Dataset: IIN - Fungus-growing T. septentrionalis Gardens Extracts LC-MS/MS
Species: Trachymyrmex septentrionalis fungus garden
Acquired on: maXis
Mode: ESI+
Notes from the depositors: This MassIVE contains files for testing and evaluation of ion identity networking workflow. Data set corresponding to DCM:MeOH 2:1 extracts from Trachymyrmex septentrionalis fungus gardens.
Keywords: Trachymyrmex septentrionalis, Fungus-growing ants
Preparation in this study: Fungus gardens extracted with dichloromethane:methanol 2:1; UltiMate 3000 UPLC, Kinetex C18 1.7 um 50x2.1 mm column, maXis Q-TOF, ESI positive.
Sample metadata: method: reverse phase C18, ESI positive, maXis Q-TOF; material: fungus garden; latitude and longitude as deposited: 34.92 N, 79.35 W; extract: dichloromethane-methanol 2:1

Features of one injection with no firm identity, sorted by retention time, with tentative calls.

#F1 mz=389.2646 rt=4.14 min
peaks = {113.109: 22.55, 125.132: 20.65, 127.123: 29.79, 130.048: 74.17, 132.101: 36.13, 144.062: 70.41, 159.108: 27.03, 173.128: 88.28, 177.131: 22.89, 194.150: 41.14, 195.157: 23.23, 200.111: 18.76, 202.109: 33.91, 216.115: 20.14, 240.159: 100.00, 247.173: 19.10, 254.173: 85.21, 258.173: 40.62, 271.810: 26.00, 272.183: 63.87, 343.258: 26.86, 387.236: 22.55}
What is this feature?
Mass differences fit CH2O2 to 343.258. By mass alone: 127.123 C7H15N2+, 125.132 C9H17+.

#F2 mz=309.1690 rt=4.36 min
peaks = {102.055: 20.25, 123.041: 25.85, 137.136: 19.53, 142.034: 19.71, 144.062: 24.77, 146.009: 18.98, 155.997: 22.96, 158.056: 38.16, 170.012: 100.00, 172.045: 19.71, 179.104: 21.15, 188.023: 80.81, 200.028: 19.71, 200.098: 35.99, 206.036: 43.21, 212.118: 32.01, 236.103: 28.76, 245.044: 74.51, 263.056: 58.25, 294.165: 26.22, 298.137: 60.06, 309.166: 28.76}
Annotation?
By mass alone: 102.055 C4H8NO2+.

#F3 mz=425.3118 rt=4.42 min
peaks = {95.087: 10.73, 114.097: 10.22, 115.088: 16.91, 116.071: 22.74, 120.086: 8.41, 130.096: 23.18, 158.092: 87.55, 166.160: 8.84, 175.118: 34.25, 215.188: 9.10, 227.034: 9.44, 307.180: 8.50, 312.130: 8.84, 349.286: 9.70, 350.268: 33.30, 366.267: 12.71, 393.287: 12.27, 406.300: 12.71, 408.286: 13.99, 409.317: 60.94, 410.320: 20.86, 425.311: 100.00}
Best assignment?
Tentative composition C22H41N4O4+.
Assigned peaks: 425.311 = C22H41N4O4+ precursor; 408.286 = C22H38N3O4+ (NH3 lost); 393.287 = C21H37N4O3+ (CH4O lost); 350.268 = C21H36NO3+ (CH5N3O lost); 349.286 = C21H37N2O2+ (CH4N2O2 lost); 175.118 = C6H15N4O2+; 166.160 = C11H20N+; 158.092 = C6H12N3O2+; 130.096 = C5H12N3O+; 116.071 = C5H10NO2+

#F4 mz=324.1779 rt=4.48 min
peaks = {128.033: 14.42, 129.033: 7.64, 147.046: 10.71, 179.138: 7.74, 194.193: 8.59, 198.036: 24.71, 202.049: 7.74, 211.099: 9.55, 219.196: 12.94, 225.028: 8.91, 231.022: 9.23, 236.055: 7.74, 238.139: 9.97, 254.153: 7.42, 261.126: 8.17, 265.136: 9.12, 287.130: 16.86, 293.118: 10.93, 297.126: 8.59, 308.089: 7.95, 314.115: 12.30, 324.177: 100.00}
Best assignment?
Not annotated.

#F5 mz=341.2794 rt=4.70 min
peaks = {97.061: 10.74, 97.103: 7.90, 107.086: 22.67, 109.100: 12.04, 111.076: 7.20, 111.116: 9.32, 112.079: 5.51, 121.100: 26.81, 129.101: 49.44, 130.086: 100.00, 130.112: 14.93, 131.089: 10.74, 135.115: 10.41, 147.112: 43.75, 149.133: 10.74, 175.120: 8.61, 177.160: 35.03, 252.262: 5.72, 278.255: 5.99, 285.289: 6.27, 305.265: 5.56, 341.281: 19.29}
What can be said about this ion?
Tentatively the lipid FA 13:1 amide of lysine (C19H36N2O3, [M+H]+).
Assigned peaks: 341.281 = C19H37N2O3+ precursor; 285.289 = C17H37N2O+ (C2O2 lost); 177.160 = C8H21N2O2+; 149.133 = C11H17+; 147.112 = C6H15N2O2+; 135.115 = C10H15+; 130.086 = C6H12NO2+; 129.101 = C6H13N2O+; 111.116 = C8H15+; 109.100 = C8H13+; 107.086 = C8H11+

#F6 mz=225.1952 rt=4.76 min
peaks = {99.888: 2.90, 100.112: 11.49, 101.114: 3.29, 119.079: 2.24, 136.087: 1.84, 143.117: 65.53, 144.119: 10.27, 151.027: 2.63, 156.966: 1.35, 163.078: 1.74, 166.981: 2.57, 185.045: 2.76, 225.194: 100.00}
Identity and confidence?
Likely Dicyclohexylurea, O=C(NC1CCCCC1)NC1CCCCC1 (C13H24N2O, [M+H]+). This scan alone may not settle the call.
Assigned peaks: 225.194 = C13H25N2O+ precursor; 143.117 = C7H15N2O+ (piece *NC(=O)NC1CCCCC1); 100.112 = C6H14N+ (piece *NC1CCCCC1)
Chance of each structure for C13H24N2O [M+H]+: Dicyclohexylurea, O=C(NC1CCCCC1)NC1CCCCC1: 78%; other: 22%

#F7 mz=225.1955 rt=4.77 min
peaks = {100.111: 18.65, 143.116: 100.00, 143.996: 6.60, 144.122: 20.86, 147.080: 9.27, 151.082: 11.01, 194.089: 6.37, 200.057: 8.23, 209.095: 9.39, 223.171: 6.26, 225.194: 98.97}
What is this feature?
Likely Dicyclohexylurea, O=C(NC1CCCCC1)NC1CCCCC1 (C13H24N2O, [M+H]+). This scan alone may not settle the call.
Assigned peaks: 225.194 = C13H25N2O+ precursor; 143.116 = C7H15N2O+ (piece *NC(=O)NC1CCCCC1); 100.111 = C6H14N+ (piece *NC1CCCCC1)
Chance of each structure for C13H24N2O [M+H]+: Dicyclohexylurea, O=C(NC1CCCCC1)NC1CCCCC1: 78%; other: 22%

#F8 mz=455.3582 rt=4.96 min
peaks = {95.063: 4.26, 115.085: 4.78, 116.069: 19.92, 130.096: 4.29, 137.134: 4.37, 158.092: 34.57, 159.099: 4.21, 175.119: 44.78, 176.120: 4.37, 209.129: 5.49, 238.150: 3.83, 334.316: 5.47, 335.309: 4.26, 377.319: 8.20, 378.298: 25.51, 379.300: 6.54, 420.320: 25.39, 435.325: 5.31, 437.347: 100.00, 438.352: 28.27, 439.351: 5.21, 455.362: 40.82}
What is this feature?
C24H47N4O4+; most likely C24H46N4O4 as [M+H]+. No structure assigned.
Assigned peaks: 455.362 = C24H47N4O4+ precursor; 437.347 = C24H45N4O3+ (H2O lost); 420.320 = C24H42N3O3+ (H2O + NH3 lost); 378.298 = C23H40NO3+ (CH7N3O lost); 377.319 = C23H41N2O2+ (CH6N2O2 lost); 209.129 = C11H17N2O2+; 175.119 = C6H15N4O2+; 158.092 = C6H12N3O2+
Chance of each structure for C24H46N4O4 [M+H]+: CCCCCCCCCC(=O)CCCCCCCC(=O)NC(CCCNC(=N)N)C(=O)O (in silico): 5%; CCCCCCCCC(=O)CCCCCCCCC(=O)NC(CCCNC(=N)N)C(=O)O (in silico): 4%; CCCCCCC1CCC(CCCCCCCC(=O)NC(CCCNC(=N)N)C(=O)O)O1 (in silico): 3%; other: 88%

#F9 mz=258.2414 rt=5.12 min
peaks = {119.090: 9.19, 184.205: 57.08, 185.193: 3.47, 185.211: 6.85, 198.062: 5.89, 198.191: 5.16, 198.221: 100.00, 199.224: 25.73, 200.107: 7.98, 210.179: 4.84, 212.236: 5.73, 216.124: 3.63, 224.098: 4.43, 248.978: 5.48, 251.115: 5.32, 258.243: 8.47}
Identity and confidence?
C15H32NO2+; most likely C15H31NO2 as [M+H]+. No structure assigned.
Assigned peaks: 258.243 = C15H32NO2+ precursor; 212.236 = C14H30N+ (CH2O2 lost); 198.221 = C13H28N+ (C2H4O2 lost); 184.205 = C12H26N+ (C3H6O2 lost)

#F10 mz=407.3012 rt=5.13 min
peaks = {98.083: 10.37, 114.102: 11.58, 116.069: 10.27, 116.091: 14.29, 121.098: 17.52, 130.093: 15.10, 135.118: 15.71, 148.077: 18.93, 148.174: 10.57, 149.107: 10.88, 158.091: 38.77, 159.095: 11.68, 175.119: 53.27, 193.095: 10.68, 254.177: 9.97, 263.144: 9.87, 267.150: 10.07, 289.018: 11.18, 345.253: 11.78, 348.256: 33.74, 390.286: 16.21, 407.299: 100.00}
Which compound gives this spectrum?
By mass alone: 135.118 C10H15+, 116.069 C5H10NO2+.

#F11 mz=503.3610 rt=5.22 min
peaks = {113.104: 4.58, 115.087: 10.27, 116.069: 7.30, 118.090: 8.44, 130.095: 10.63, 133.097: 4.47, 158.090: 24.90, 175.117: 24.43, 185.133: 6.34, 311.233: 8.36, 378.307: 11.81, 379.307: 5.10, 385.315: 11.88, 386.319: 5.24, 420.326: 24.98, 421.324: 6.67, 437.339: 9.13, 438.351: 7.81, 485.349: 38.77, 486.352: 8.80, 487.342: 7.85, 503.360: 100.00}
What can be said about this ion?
Mass differences fit H2O to 485.349. By mass alone: 116.069 C5H10NO2+, 115.087 C5H11N2O+.

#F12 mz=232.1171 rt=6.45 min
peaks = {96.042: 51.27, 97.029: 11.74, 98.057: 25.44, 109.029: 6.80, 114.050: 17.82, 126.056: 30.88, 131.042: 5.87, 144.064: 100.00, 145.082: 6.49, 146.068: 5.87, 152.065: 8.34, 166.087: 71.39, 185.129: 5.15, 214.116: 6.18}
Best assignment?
By mass alone: 126.056 C6H8NO2+.

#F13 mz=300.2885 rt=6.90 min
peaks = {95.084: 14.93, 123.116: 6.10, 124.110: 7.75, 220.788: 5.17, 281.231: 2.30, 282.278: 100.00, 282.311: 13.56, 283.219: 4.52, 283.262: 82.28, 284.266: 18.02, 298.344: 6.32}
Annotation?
[M+H]+ of C18H37NO2; probably Palmitoylethanolamide, CCCCCCCCCCCCCCCC(=O)NCCO or a near isomer.
Assigned peaks: 283.262 = C18H35O2+ (NH3 lost); 282.278 = C18H36NO+ (H2O lost); 123.116 = C9H15+; 95.084 = C7H11+
Chance of each structure for C18H37NO2 [M+H]+: Palmitoylethanolamide, CCCCCCCCCCCCCCCC(=O)NCCO: 42%; N-(3-hydroxypropyl)pentadecanamide, CCCCCCCCCCCCCCC(=O)NCCCO: 4%; other: 54%

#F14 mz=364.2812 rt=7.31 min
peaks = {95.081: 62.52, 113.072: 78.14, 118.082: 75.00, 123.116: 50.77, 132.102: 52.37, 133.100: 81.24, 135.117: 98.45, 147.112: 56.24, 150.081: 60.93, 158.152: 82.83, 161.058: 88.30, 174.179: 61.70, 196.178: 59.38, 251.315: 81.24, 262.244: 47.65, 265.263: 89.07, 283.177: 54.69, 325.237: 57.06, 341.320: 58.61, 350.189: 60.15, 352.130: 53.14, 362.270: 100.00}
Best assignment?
By mass alone: 135.117 C10H15+, 113.072 C5H9N2O+.

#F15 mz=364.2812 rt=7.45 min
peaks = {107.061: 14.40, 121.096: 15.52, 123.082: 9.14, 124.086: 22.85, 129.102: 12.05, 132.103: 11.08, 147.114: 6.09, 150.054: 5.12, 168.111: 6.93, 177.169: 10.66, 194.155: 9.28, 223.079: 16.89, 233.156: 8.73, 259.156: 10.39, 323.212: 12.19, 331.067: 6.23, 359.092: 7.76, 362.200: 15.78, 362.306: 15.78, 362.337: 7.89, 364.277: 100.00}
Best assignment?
By mass alone: 132.103 C6H14NO2+, 123.082 C8H11O+, 121.096 C4H13N2O2+.

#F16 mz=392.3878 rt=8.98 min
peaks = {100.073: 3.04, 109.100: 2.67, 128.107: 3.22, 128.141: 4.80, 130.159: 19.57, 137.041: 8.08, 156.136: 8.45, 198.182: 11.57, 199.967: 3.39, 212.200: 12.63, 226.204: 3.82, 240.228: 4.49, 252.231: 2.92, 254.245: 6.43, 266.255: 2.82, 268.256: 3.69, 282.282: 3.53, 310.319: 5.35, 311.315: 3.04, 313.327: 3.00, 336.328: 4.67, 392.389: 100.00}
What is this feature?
[M+H]+ of C26H49NO; a weak lead is N-octyloctadeca-9,12-dienamide, CCCCCC=CCC=CCCCCCCCC(=O)NCCCCCCCC or something close to it.

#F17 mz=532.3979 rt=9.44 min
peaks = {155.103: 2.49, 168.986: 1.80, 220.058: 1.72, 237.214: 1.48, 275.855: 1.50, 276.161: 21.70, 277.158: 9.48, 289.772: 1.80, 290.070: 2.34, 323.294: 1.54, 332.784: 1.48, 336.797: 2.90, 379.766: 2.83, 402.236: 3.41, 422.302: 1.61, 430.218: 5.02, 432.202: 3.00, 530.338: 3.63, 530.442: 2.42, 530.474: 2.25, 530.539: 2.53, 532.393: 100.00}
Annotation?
Ranked ion formulas (unconfirmed): C32H54NO5+ (score 0.09, explains 38%).

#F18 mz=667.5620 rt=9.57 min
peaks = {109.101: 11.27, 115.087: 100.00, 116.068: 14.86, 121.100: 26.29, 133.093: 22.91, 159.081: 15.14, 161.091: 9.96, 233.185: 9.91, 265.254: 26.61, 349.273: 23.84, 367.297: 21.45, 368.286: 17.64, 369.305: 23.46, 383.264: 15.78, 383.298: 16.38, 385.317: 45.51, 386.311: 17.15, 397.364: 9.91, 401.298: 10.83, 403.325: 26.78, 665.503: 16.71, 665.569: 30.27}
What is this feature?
Tentative composition C39H75N2O6+. This spectrum alone may not be enough to confirm it.
Assigned peaks: 401.298 = C21H41N2O5+; 367.297 = C21H39N2O3+; 349.273 = C22H37O3+; 265.254 = C18H33O+; 233.185 = C11H25N2O3+; 161.091 = C6H13N2O3+; 159.081 = C11H11O+; 121.100 = C9H13+; 115.087 = C5H11N2O+; 109.101 = C8H13+

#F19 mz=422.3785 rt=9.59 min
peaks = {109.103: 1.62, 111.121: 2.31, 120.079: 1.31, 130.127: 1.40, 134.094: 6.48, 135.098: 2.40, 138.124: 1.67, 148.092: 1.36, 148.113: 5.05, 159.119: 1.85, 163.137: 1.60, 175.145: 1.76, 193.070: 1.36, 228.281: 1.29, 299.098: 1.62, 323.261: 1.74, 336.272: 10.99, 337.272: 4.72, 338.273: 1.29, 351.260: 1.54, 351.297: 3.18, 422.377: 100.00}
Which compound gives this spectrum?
Tentative composition C30H48N+.

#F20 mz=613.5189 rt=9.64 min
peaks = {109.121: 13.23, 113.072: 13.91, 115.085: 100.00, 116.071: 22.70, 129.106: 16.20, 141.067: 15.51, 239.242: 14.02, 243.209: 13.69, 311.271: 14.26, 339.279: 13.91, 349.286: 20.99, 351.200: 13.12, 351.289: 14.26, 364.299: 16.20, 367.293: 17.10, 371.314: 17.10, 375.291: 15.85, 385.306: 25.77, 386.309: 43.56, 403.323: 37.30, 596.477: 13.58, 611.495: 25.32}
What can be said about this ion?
By mass alone: 116.071 C5H10NO2+, 115.085 C5H11N2O+, 113.072 C5H9N2O+.

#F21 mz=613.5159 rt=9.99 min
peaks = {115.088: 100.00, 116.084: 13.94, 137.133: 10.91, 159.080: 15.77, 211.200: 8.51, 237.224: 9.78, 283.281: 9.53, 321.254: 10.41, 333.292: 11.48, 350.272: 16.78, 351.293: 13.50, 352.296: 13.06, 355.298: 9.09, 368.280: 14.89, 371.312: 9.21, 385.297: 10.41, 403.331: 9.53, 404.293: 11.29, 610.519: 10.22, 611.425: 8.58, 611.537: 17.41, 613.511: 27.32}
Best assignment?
By mass alone: 137.133 C10H17+, 115.088 C5H11N2O+.

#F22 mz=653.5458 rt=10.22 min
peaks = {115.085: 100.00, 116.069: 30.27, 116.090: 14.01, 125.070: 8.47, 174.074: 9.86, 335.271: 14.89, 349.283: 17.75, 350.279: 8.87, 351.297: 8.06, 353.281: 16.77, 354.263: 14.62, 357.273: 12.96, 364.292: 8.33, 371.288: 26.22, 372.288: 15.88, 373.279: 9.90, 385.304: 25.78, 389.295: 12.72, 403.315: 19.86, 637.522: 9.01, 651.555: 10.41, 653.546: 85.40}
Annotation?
By mass alone: 115.085 C5H11N2O+.
